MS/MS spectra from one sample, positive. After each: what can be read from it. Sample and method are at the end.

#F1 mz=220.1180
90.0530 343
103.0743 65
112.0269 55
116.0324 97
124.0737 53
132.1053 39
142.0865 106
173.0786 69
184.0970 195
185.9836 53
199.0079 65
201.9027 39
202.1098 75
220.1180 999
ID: Ion formula C9H18NO5+; adduct and structure open. A better scan would help confirm this. tR 54 s.

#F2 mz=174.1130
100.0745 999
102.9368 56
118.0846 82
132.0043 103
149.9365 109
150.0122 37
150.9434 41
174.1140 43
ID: Ion formula probably C8H16NO3+. A better scan would help confirm this. Estimated probability 0.55. tR 100 s.
Peak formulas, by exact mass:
- m/z 100.0745 C5H10NO+ (loss of C3H6O2)
- m/z 174.1140 precursor

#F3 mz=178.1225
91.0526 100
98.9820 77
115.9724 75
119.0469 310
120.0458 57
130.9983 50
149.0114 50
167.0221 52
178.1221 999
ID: Ion formula C11H16NO+; adduct and structure open. tR 106 s.

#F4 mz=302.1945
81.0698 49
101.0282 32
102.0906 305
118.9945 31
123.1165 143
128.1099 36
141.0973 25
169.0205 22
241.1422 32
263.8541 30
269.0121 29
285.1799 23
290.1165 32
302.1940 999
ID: Likely formula C15H27NO5 ([M+H]+, ion C15H28NO5+). A better scan would help confirm this. Estimated probability 0.75. tR 108 s.
Chance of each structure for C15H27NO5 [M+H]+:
- 0.15 CC1(C)CC(OC(=O)CCC(=O)O)CC(C)(C)N1CCO
- 0.09 CCON1C(C)(C)CC(OC(=O)CCC(=O)O)CC1(C)C
- 0.03 CC(CC=O)CN(C(=O)OC(C)(C)C)C(=O)OC(C)(C)C
- 0.73 other
Peak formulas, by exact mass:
- m/z 81.0698 C6H9+
- m/z 102.0906 C5H12NO+
- m/z 123.1165 C9H15+ (loss of C6H13NO5)
- m/z 241.1422 C13H21O4+ (loss of C2H7NO)
- m/z 302.1940 precursor

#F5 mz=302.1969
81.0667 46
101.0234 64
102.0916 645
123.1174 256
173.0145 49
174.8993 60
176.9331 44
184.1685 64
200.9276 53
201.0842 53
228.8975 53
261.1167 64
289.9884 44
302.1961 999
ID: Ion formula probably C15H28NO5+. Estimated probability 0.87. tR 109 s.
Chance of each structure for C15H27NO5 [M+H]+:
- 0.16 CCON1C(C)(C)CC(OC(=O)CCC(=O)O)CC1(C)C
- 0.14 CC1(C)CC(OC(=O)CCC(=O)O)CC(C)(C)N1CCO
- 0.70 other
Peak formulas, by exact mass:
- m/z 101.0234 C4H5O3+
- m/z 102.0916 C5H12NO+
- m/z 123.1174 C9H15+ (loss of C6H13NO5)
- m/z 184.1685 C11H22NO+ (loss of C4H6O4)
- m/z 302.1961 precursor

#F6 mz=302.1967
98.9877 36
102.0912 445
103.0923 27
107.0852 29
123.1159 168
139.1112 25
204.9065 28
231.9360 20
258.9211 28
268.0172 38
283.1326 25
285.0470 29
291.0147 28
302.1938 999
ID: Likely formula C15H27NO5 ([M+H]+, ion C15H28NO5+). A better scan would help confirm this. Estimated probability 0.76. tR 109 s.
Chance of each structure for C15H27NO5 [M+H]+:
- 0.15 CC1(C)CC(OC(=O)CCC(=O)O)CC(C)(C)N1CCO
- 0.09 CCON1C(C)(C)CC(OC(=O)CCC(=O)O)CC1(C)C
- 0.03 CC(CC=O)CN(C(=O)OC(C)(C)C)C(=O)OC(C)(C)C
- 0.73 other
Peak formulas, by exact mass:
- m/z 102.0912 C5H12NO+
- m/z 107.0852 C8H11+ (loss of C7H17NO5)
- m/z 123.1159 C9H15+ (loss of C6H13NO5)
- m/z 139.1112 C9H15O+ (loss of C6H13NO4)
- m/z 302.1938 precursor

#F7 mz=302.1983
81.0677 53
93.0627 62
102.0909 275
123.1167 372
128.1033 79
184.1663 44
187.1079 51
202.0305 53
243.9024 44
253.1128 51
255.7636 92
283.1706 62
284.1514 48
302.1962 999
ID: Ion formula probably C15H28NO5+. A better scan would help confirm this. tR 112 s.

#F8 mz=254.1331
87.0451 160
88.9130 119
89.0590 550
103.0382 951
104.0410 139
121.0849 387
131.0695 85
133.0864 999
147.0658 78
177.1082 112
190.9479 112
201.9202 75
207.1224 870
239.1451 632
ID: Small ions: 121.0849 C5H13O3+, 103.0382 C4H7O3+, 89.0590 C4H9O2+. tR 117 s.

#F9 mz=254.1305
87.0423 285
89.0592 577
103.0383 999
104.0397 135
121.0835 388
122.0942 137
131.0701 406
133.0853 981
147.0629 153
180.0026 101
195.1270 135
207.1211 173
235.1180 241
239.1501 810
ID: No confident match or formula. tR 118 s.

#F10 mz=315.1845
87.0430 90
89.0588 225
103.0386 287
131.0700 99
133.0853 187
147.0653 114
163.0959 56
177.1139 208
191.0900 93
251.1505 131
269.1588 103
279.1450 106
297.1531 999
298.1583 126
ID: Reads as magnesium adduct ion (MgC15H31O3S+). Estimated probability 0.50. tR 134 s.

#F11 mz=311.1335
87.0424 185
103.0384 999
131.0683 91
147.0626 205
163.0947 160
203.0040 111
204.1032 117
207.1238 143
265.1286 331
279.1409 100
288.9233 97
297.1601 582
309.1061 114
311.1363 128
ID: Ion formula probably C12H23O9+. tR 135 s.

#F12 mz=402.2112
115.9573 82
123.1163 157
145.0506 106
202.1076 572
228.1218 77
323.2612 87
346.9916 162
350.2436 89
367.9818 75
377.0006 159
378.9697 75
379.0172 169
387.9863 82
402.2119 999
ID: Small ions: 123.1163 C9H15+. tR 141 s.

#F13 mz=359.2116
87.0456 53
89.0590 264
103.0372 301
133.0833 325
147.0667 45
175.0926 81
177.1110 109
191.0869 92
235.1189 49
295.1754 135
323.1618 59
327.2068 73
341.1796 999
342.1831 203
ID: Reads as magnesium adduct ion (MgC17H35O4S+). Estimated probability 0.81. tR 144 s.

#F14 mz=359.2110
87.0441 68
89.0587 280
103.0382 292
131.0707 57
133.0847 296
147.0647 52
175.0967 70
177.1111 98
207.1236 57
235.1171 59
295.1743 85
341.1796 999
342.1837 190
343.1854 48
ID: Reads as magnesium adduct ion (MgC17H35O4S+). Estimated probability 0.81. tR 144 s.

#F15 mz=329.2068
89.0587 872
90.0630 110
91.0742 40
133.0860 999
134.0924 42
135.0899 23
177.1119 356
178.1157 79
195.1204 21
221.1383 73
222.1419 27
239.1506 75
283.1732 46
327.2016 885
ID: Small ions: 133.0860 C6H13O3+, 89.0587 C4H9O2+. tR 144 s.

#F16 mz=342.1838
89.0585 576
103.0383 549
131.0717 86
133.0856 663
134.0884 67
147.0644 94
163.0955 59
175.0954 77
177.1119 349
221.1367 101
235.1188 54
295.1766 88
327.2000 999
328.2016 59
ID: Reads as magnesium adduct ion (MgC18H28N3S+). Estimated probability 0.64. tR 145 s.

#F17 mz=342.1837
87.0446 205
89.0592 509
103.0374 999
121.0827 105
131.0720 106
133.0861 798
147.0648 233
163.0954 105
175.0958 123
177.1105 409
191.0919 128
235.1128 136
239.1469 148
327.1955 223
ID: Reads as magnesium adduct ion (MgC11H30N2O8+). Estimated probability 0.59. tR 146 s.

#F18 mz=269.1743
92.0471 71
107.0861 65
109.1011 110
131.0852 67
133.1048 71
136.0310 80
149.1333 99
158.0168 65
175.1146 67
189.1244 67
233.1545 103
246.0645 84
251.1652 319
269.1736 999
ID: Likely formula C15H24O4 ([M+H]+, ion C15H25O4+). tR 150 s.

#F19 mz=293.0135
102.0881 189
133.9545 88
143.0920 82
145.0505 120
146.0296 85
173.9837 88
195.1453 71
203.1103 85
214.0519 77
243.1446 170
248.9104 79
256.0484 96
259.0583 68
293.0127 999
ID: Ion formula C9H10N4NaO2S2+; adduct and structure open. Another ion of the same compound would help confirm this. tR 152 s.

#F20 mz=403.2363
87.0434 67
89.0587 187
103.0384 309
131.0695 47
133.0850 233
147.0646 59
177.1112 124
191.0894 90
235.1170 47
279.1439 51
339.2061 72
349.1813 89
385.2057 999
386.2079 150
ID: Reads as magnesium adduct ion (MgC14H36N4O6Na+). Estimated probability 0.73. tR 154 s.

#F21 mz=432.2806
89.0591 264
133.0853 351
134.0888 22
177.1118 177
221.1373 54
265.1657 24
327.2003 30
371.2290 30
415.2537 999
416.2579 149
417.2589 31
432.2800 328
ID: [M+NH4]+ of C18H38O10, probably Nonaethylene glycol, OCCOCCOCCOCCOCCOCCOCCOCCOCCO. Estimated probability 0.87. tR 159 s.
Chance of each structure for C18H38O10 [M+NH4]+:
- 0.87 Nonaethylene glycol, OCCOCCOCCOCCOCCOCCOCCOCCOCCO
- 0.13 other
Peak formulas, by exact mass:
- m/z 89.0591 C4H9O2+
- m/z 133.0853 C6H13O3+
- m/z 177.1118 C8H17O4+
- m/z 221.1373 C10H21O5+
- m/z 415.2537 C18H39O10+ (loss of NH3)
- m/z 432.2800 precursor

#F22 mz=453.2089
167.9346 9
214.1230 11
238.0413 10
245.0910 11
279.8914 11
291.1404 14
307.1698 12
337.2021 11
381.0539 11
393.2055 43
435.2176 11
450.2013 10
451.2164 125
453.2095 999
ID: Ion formula C18H38KO10+; adduct and structure open. Another ion of the same compound would help confirm this. tR 159 s.

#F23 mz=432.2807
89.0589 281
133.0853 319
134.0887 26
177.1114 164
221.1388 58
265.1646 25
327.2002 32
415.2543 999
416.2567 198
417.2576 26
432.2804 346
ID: [M+NH4]+ of C18H38O10, probably Nonaethylene glycol, OCCOCCOCCOCCOCCOCCOCCOCCOCCO. Likely class: Organooxygen compounds. Estimated probability 0.87. tR 160 s.
Chance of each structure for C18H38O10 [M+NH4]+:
- 0.87 Nonaethylene glycol, OCCOCCOCCOCCOCCOCCOCCOCCOCCO
- 0.13 other
Peak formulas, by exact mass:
- m/z 89.0589 C4H9O2+
- m/z 133.0853 C6H13O3+
- m/z 177.1114 C8H17O4+
- m/z 221.1388 C10H21O5+
- m/z 415.2543 C18H39O10+ (loss of NH3)
- m/z 432.2804 precursor

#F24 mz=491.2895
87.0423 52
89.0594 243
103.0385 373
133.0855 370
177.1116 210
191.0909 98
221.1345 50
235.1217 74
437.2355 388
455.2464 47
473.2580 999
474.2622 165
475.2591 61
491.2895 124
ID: Ion formula probably C28H44O5P+. This spectrum alone may not be enough to confirm it. tR 167 s.

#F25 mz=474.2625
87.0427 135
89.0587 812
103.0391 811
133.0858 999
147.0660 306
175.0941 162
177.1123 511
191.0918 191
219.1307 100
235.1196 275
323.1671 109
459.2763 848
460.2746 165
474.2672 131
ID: Small ions: 103.0391 C4H7O3+, 89.0587 C4H9O2+. tR 168 s.

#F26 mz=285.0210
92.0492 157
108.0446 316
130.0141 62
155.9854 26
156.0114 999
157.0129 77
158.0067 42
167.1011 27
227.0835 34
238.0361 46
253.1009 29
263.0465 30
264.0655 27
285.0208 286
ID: [M+H]+ of C10H9ClN4O2S, probably Sulfachloropyridazine, Nc1ccc(S(=O)(=O)Nc2ccc(Cl)nn2)cc1. Estimated probability 0.89. tR 170 s.
Chance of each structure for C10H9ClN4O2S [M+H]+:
- 0.89 Sulfachloropyridazine, Nc1ccc(S(=O)(=O)Nc2ccc(Cl)nn2)cc1
- 0.04 Sulfaclozine, Nc1ccc(S(=O)(=O)Nc2cncc(Cl)n2)cc1
- 0.07 other
Peak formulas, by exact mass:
- m/z 92.0492 C6H6N+ (loss of C4H4ClN3O2S)
- m/z 108.0446 C6H6NO+ (loss of C4H4ClN3OS)
- m/z 156.0114 C6H6NO2S+ (loss of C4H4ClN3)
- m/z 238.0361 C10H9ClN3O2+ (loss of HNS)
- m/z 285.0208 precursor

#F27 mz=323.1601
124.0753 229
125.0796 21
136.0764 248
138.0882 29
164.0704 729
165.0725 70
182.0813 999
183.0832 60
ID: Ion formula probably C16H23N2O5+. Estimated probability 0.51. tR 170 s.
Peak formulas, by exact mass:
- m/z 124.0753 C7H10NO+ (loss of C9H13NO4)
- m/z 136.0764 C8H10NO+ (loss of C8H13NO4)
- m/z 164.0704 C9H10NO2+ (loss of C7H13NO3)
- m/z 182.0813 C9H12NO3+ (loss of C7H11NO2)

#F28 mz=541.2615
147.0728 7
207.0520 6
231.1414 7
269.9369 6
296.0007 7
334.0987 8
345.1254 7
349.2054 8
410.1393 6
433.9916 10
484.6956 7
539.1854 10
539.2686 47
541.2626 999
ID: Ion formula probably C22H46KO12+. A better scan would help confirm this. tR 170 s.

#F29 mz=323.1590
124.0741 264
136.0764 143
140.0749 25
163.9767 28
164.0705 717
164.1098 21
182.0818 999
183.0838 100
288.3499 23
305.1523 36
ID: Ion formula probably C16H23N2O5+. A better scan would help confirm this. Estimated probability 0.80. tR 172 s.
Peak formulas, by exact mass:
- m/z 136.0764 C8H10NO+ (loss of C8H13NO4)
- m/z 164.0705 C9H10NO2+ (loss of C7H13NO3)
- m/z 182.0818 C9H12NO3+ (loss of C7H11NO2)

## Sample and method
Source: Homo sapiens
Instrument: maXis
Study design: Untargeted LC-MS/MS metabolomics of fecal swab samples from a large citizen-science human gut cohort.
Clinical group: unhealthy (not otherwise specified)
Material: feces
Extract: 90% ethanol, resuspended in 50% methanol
Title: AmericanGut3K dataset
